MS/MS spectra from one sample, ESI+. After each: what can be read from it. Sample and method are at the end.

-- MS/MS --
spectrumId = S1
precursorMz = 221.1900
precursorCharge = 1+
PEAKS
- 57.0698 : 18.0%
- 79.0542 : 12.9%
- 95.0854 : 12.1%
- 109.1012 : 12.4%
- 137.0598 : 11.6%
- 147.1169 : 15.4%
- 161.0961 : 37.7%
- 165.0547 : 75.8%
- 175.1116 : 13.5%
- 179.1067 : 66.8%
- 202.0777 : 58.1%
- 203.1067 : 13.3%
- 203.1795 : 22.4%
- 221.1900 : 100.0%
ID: Ion C15H25O+, likely [M+H]+ of C15H24O; structure open. Retention time: 9.9 min.

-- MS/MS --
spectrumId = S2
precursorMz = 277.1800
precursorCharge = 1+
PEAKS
- 95.0856 : 12.1% = C7H11+
- 107.0856 : 10.3% = C8H11+
- 109.1013 : 10.9% = C8H13+
- 119.0856 : 8.7% = C9H11+
- 121.1013 : 14.2% = C9H13+
- 135.1172 : 9.0% = C10H15+
- 147.1169 : 11.4% = C11H15+
- 149.1326 : 10.0% = C11H17+
- 202.0777 : 100.0%
- 203.0837 : 9.9%
- 217.1589 : 10.3% = C15H21O+ loss of C2H4O2
- 221.1533 : 14.9% = C14H21O2+ loss of C3H4O
- 249.1848 : 21.9% = C16H25O2+ loss of CO
- 277.1792 : 86.0% = precursor
ID: The ion is C17H25O3+. Estimated probability 0.98. Retention time: 9.9 min.

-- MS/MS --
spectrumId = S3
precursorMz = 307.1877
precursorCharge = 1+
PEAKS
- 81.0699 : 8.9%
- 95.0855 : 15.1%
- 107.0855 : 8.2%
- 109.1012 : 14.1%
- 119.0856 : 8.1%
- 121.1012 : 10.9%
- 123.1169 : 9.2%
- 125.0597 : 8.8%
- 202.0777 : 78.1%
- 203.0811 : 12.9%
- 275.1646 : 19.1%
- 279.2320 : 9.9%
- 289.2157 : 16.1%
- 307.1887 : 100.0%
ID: Ion formula probably C16H28NaO4+. Retention time: 10.0 min.

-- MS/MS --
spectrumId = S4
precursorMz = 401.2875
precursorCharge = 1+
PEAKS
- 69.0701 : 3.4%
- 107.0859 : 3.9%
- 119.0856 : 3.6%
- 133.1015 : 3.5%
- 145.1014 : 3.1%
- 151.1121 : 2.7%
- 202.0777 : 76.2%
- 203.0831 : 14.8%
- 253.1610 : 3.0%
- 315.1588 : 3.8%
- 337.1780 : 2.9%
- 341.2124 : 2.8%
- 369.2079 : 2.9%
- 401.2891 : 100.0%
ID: Low-mass fragments fit 107.0859 C8H11+. Tentative formulas, best first: C20H42NaO6+ (score 0.10, explains 65%). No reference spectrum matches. Retention time: 10.0 min.

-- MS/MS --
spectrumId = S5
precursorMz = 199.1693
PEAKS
- 55.0542 : 19.2% = C4H7+
- 57.0699 : 33.8% = C4H9+
- 69.0699 : 28.8% = C5H9+
- 74.0964 : 100.0%
- 81.0699 : 15.1% = C6H9+
- 83.0855 : 48.0% = C6H11+
- 97.0646 : 15.1% = C6H9O+
- 100.0757 : 33.4%
- 101.0961 : 21.4% = C6H13O+ loss of C6H10O
- 107.0854 : 18.2% = C8H11+ loss of C4H12O2
- 121.1011 : 24.0% = C9H13+ loss of C3H10O2
- 149.1324 : 66.1% = C11H17+ loss of CH6O2
- 167.1430 : 55.1% = C11H19O+ loss of CH4O
- 199.1693 : 21.5% = precursor
ID: The ion is C12H23O2+. Estimated probability 1.00. Retention time: 10.0 min.

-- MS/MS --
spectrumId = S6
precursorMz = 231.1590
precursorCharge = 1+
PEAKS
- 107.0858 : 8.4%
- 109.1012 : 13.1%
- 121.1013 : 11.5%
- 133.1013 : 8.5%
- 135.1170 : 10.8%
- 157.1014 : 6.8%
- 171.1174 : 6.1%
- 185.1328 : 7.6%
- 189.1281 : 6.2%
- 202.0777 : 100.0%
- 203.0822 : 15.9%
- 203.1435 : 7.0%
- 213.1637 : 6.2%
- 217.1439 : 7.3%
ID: Ion formula probably C12H23O4+. May be an in-source fragment. Retention time: 10.0 min.

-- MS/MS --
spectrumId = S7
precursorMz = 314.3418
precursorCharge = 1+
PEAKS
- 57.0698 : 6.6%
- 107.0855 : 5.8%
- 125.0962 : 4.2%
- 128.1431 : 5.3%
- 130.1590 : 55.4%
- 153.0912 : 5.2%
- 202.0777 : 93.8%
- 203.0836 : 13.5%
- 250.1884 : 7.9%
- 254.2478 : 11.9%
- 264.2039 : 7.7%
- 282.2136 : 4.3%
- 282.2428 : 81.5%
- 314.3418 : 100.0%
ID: Ion formula probably C20H44NO+. Retention time: 10.1 min.

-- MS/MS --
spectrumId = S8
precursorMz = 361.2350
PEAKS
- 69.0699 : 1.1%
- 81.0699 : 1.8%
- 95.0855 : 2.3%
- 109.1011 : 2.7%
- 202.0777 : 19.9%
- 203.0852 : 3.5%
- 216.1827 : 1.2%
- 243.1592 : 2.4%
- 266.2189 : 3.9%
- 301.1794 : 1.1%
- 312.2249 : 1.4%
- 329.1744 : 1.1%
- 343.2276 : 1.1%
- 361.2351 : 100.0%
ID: Low-mass fragments fit 109.1011 C8H13+, 95.0855 C7H11+, 81.0699 C6H9+, 69.0699 C5H9+. No confident formula. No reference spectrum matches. Retention time: 10.1 min.

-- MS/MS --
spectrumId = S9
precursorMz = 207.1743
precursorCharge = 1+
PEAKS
- 81.0699 : 7.4% = C6H9+
- 95.0855 : 12.0% = C7H11+
- 109.1010 : 13.1% = C8H13+ loss of C6H10O
- 115.9641 : 16.7%
- 119.0856 : 10.9% = C9H11+ loss of C5H12O
- 123.1169 : 15.9% = C9H15+ loss of C5H8O
- 133.1014 : 14.9% = C10H13+ loss of C4H10O
- 147.1168 : 12.2% = C11H15+ loss of C3H8O
- 149.1327 : 7.3% = C11H17+ loss of C3H6O
- 161.1328 : 9.5% = C12H17+ loss of C2H6O
- 189.1638 : 18.3% = C14H21+ loss of H2O
- 202.0777 : 57.1%
- 203.0817 : 9.1%
- 207.1744 : 100.0% = precursor
ID: The ion is C14H23O+. Estimated probability 1.00. Retention time: 10.2 min.

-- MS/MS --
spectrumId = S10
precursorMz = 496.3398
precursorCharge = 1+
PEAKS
- 57.0698 : 21.3% = C4H9+
- 71.0855 : 22.8% = C5H11+
- 83.0855 : 25.2% = C6H11+
- 85.1012 : 18.9% = C6H13+
- 95.0855 : 23.2% = C7H11+
- 97.1011 : 47.7% = C7H13+
- 107.0855 : 20.7% = C8H11+
- 109.1012 : 16.1% = C8H13+
- 125.0961 : 70.8% = C8H13O+
- 135.0804 : 17.7% = C9H11O+
- 184.0731 : 18.7% = C5H15NO4P+
- 202.0777 : 100.0%
- 203.0845 : 15.7%
- 203.1278 : 58.3% = C10H19O4+
ID: The ion is C24H51NO7P+. Class: Glycerophospholipids. A better scan would help confirm this. Estimated probability 0.96. Retention time: 10.2 min.

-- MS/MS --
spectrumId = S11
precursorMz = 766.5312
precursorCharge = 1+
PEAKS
- 85.1012 : 5.3% = C6H13+ from *CCCCCC
- 87.0443 : 6.3% = C4H7O2+
- 89.0597 : 22.4% = C4H9O2+ from *CCOCCO
- 133.0858 : 19.5% = C6H13O3+ from *CCOCCOCCO
- 165.0912 : 4.0%
- 177.1124 : 4.5% = C8H17O4+ from *CCOCCOCCOCCO
- 202.0777 : 100.0%
- 203.0838 : 12.7%
- 247.2059 : 8.0% = C17H27O+ from *CCOc1ccc(CCCCCCCCC)cc1
- 281.2782 : 4.1%
- 291.2316 : 9.7% = C19H31O2+ from *CCOCCOc1ccc(CCCCCCCCC)cc1
- 414.7936 : 3.8%
- 749.5066 : 9.0% = C39H73O13+ loss of NH3
- 766.5375 : 22.8% = precursor
ID: Likely CCCCCCCCCc1ccc(OCCOCCOCCOCCOCCOCCOCCOCCOCCOCCOCCOCCO)cc1 (C39H72O13, [M+NH4]+). Estimated probability 0.72. Retention time: 10.3 min.
Chance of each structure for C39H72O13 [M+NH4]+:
  CCCCCCCCCc1ccc(OCCOCCOCCOCCOCCOCCOCCOCCOCCOCCOCCOCCO)cc1, p=72%
  something else, p=28%

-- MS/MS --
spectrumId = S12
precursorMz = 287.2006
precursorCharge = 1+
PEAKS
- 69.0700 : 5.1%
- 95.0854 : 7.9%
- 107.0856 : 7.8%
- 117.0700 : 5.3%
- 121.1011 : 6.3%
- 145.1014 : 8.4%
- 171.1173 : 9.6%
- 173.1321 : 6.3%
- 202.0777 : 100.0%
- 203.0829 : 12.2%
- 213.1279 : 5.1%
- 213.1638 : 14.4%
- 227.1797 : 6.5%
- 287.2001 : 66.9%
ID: Ion C19H27O2+, likely [M+H]+ of C19H26O2; structure open. Retention time: 10.3 min.

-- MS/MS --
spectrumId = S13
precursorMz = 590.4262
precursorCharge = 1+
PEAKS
- 71.0856 : 24.6% = C5H11+
- 85.1011 : 17.6% = C6H13+
- 87.0441 : 12.4% = C4H7O2+
- 89.0597 : 67.3%
- 121.0644 : 13.9% = C8H9O+
- 133.0860 : 52.5%
- 165.0911 : 13.5% = C10H13O2+
- 177.1122 : 17.0%
- 202.0777 : 100.0%
- 203.0806 : 14.9%
- 247.2054 : 24.1% = C17H27O+
- 291.2321 : 34.0% = C19H31O2+
- 573.3999 : 38.9% = C31H57O9+ loss of NH3
- 590.4258 : 21.5% = precursor
ID: [M+NH4]+ of C31H56O9; a weak lead is CCCCCCCCCc1ccc(OCCOCCOCCOCCOCCOCCOCCOCCO)cc1 or something close to it. Estimated probability 0.52. Retention time: 10.4 min.
Chance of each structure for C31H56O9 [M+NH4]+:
  CCCCCCCCCc1ccc(OCCOCCOCCOCCOCCOCCOCCOCCO)cc1, p=34%
  CCCCCCC(C)(C)c1ccc(OCCOCCOCCOCCOCCOCCOCCOCCO)cc1, p=4%
  something else, p=62%

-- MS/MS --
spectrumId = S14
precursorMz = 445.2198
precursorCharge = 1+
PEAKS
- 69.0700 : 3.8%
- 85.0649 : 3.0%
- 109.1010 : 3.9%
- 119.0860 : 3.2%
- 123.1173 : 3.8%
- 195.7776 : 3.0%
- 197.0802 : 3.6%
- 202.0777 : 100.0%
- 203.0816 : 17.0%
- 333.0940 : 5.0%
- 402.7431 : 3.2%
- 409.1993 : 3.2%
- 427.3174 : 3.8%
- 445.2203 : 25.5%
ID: No confident formula. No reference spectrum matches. Retention time: 10.5 min.

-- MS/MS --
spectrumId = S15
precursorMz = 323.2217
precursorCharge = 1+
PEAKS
- 71.0855 : 6.9% = C5H11+
- 81.0699 : 4.1% = C6H9+
- 95.0855 : 5.3% = C7H11+
- 99.0803 : 8.0% = C6H11O+
- 107.0856 : 4.1% = C8H11+
- 109.1011 : 5.9% = C8H13+
- 165.0909 : 6.3% = C10H13O2+
- 193.1223 : 100.0% = C12H17O2+
- 202.0777 : 29.9%
- 203.0814 : 4.1%
- 263.2002 : 4.7% = C17H27O2+ loss of C2H4O2
- 291.1954 : 34.8% = C18H27O3+ loss of CH4O
- 291.2295 : 7.8%
- 323.2206 : 11.8% = precursor
ID: Ion C19H31O4+, likely [M+H]+ of C19H30O4; structure open. Estimated probability 0.87. Retention time: 10.5 min.

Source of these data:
Listed for the study as a whole: Synechococcus, environmental samples
Instrument: Orbitrap Exploris 480
Preparation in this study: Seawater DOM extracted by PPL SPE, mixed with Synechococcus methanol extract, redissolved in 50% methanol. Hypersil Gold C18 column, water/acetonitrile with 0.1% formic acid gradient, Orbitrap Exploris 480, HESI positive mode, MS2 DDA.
This injection: method: Pos mode, MS2, Orbitrap Exploris 480, C18; material: marine DOM extract only
Data set: DOM Interlab Ring Trial LCMS - Lab 26
Tags: LCMS, DOM, Algal, Interlab
